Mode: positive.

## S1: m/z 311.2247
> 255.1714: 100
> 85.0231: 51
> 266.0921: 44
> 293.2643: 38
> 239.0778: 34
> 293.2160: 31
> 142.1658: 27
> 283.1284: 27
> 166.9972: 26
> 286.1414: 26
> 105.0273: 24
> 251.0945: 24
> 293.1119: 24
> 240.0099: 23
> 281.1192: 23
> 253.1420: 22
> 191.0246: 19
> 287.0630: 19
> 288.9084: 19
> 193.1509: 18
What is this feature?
Ion formula probably C18H31O4+. This scan alone may not settle the call. Much of the strong signal is not assigned to this ion. It comes off at 198 s.

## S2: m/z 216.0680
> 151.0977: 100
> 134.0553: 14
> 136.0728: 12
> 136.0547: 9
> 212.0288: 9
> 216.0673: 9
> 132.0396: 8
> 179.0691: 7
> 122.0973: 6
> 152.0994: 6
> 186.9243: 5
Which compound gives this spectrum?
Likely formula C9H13NO3S ([M+H]+, ion C9H14NO3S+). This scan alone may not settle the call. Confidence 0.77. It comes off at 83 s.

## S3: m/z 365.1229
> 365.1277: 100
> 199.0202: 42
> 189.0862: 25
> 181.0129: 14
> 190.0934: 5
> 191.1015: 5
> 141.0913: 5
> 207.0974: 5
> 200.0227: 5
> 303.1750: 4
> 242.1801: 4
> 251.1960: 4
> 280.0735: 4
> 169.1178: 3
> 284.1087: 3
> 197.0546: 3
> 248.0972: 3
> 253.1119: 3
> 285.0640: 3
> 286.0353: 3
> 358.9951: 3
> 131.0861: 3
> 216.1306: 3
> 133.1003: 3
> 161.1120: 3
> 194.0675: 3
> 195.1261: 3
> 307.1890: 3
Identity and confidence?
Small ions: 141.0913 C8H13O2+. It comes off at 185 s.

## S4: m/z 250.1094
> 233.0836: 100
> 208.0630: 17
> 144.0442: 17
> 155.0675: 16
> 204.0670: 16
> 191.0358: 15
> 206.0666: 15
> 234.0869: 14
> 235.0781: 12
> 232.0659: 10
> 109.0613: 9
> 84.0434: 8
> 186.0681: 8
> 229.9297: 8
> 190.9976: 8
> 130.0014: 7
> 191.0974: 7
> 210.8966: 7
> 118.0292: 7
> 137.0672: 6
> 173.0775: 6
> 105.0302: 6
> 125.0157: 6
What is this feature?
Neutral losses: C2H6O to 204.0670, C3H9N to 191.0358. Tentative formulas, best first: C10H20NO4S+ (55% of fragment height). It comes off at 115 s.

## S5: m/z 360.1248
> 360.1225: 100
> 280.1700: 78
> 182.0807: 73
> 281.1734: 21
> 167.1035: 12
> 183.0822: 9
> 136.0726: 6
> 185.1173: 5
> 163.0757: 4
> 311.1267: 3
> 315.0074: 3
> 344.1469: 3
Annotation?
Tentative formulas, best first: C19H22NO4S+ (61% of fragment height). It comes off at 145 s.

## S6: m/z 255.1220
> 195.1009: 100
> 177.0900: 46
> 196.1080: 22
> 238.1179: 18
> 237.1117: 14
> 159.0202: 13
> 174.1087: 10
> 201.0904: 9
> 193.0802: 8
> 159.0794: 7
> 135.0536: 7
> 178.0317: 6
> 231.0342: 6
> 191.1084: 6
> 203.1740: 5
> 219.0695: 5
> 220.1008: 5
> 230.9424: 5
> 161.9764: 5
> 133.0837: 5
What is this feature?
Neutral losses: H2O to 237.1117, C2H4O2 to 195.1009. Ion formula probably C13H19O5+. Confidence 0.56. It comes off at 193 s.

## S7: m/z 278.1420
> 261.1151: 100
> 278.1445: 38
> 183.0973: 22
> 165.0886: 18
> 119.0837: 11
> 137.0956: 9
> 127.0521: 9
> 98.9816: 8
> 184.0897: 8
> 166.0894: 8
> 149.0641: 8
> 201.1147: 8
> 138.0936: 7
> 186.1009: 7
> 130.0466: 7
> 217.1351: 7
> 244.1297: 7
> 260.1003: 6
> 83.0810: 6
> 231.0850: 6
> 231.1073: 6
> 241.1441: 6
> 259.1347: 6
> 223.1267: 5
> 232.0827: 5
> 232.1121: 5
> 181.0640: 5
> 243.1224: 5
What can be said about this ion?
Neutral losses: NH3 to 261.1151. Likely formula C12H20O4S ([M+NH4]+, ion C12H24NO4S+). This scan alone may not settle the call. Confidence 0.89. It comes off at 149 s.

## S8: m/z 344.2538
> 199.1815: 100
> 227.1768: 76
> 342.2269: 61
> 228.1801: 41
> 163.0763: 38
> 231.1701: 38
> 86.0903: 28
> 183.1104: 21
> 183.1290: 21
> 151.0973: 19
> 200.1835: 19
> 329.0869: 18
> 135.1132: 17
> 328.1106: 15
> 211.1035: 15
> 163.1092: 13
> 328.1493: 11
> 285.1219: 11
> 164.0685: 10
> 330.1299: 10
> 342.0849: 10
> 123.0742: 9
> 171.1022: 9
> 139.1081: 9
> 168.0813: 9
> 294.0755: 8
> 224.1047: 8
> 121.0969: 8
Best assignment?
Ion formula probably C17H34N3O4+. This scan alone may not settle the call. It comes off at 166 s.

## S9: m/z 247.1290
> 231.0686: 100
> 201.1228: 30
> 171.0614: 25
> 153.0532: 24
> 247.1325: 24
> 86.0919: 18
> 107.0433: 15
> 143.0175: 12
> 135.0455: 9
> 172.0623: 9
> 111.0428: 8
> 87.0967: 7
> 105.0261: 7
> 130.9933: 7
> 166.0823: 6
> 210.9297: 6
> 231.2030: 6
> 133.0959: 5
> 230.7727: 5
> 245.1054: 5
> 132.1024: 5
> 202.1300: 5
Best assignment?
Neutral losses: CH2O2 to 201.1228. Ion formula probably C10H19N2O5+. This scan alone may not settle the call. Much of the strong signal is not assigned to this ion. It comes off at 79 s.

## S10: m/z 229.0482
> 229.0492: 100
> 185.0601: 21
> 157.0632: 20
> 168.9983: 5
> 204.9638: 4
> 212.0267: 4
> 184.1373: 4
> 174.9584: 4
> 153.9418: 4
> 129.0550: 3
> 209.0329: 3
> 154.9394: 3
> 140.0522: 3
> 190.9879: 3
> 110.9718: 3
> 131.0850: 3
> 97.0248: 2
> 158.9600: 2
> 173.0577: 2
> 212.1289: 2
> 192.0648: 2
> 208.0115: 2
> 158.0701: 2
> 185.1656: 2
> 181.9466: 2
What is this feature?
[M+H]+ of C13H8O4; a weak lead is Urolithin, O=c1oc2cc(O)ccc2c2ccc(O)cc12 or something close to it. It comes off at 150 s.

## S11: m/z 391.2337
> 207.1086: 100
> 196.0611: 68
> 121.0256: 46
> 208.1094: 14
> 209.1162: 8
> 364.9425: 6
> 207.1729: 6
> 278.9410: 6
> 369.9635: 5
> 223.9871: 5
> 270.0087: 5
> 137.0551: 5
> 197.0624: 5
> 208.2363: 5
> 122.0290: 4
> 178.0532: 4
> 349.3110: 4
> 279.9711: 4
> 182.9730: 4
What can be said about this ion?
Ion formula probably C18H32N4NaO4+. Confidence 0.73. It comes off at 74 s.

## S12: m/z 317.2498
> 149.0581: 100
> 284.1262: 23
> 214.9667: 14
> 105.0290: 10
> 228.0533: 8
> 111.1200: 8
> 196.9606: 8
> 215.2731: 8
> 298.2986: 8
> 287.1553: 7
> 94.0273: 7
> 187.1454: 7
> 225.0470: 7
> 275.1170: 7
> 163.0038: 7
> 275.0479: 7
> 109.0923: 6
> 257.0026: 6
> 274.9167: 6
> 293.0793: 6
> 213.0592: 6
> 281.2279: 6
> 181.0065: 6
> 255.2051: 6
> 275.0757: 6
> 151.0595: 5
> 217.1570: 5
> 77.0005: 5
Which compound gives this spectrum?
Ion formula probably C21H33O2+. This spectrum alone may not be enough to confirm it. Confidence 0.56. It comes off at 211 s.

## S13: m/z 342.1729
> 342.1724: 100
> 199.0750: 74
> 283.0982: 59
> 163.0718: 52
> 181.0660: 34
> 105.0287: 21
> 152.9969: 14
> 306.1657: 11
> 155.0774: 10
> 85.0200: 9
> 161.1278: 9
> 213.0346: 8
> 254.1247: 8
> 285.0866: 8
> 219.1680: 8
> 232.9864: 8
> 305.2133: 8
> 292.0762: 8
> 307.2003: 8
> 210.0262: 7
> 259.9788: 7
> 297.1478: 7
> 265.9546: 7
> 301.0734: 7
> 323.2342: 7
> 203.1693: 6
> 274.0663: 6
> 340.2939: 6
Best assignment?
Neutral losses: C3H9N to 283.0982. It comes off at 202 s.

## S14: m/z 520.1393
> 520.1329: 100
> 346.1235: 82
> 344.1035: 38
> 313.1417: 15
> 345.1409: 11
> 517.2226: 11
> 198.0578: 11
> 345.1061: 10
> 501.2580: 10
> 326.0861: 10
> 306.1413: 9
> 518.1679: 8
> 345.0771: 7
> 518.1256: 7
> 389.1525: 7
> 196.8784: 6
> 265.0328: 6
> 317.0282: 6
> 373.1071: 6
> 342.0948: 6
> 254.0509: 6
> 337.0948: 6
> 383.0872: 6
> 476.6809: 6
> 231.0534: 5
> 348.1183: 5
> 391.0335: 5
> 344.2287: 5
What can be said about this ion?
Neutral losses: C6H8O6 to 344.1035. Ion formula probably C23H26N3O9S+. This ion alone may not settle the call. Confidence 0.85. It comes off at 151 s.

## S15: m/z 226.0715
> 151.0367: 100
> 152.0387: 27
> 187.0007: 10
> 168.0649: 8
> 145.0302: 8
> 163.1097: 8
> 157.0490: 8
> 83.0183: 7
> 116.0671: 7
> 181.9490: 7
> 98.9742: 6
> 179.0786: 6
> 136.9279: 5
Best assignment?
Ion formula C10H12NO5+; adduct and structure open. Class: Carboxylic acids and derivatives. This scan alone may not settle the call. Confidence 0.97. It comes off at 101 s.

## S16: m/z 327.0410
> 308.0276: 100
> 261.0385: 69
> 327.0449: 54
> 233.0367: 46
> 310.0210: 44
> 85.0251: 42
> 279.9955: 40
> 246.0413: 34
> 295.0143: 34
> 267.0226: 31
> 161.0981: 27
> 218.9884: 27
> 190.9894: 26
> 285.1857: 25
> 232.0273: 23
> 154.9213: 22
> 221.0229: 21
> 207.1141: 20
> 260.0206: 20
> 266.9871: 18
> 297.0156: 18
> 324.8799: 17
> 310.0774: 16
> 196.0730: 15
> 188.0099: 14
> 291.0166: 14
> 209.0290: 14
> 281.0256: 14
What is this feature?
Neutral losses: CH4O to 295.0143, 2 H2O to 291.0166. Tentatively Urothion, CSc1c(C(O)CO)sc2nc3nc(N)[nH]c(=O)c3nc12 (C11H11N5O3S2, [M+H]+). The selected precursor is its M+1 isotope peak. Confidence 0.53. It comes off at 125 s.

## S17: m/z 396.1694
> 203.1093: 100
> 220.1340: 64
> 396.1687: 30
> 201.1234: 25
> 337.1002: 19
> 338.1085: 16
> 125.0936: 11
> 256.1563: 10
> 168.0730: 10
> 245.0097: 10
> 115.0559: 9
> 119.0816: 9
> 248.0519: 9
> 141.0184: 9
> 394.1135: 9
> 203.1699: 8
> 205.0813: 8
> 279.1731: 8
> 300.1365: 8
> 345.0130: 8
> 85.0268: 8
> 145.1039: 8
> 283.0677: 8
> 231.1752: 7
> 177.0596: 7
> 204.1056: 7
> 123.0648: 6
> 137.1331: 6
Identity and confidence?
Neutral losses: C6H8O6 to 220.1340. Small ions: 137.1331 C10H17+. Tentative formulas, best first: C22H26N3O2S+ (80% of fragment height). It comes off at 160 s.

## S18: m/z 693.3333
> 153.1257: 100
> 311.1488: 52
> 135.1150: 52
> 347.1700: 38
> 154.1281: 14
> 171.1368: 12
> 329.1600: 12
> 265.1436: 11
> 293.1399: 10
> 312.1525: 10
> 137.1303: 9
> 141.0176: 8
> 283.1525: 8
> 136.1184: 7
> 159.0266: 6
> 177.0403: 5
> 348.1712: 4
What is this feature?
Main product ions: 311.1488 C16H23O6+, 153.1257 C10H17O+. Ion formula probably C32H53O16+. Confidence 0.80. It comes off at 167 s.

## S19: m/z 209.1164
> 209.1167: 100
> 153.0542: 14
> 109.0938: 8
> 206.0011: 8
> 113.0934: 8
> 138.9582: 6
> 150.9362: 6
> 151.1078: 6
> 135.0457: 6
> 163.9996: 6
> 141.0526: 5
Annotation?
Neutral losses: C4H8 to 153.0542, C5H8 to 141.0526. Ion formula probably C12H17O3+. It comes off at 205 s.

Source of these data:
Sample origin: Homo sapiens
Instrument: maXis
Material: urine
Clinical group: healthy
Study: DrugMetabolism
Keywords: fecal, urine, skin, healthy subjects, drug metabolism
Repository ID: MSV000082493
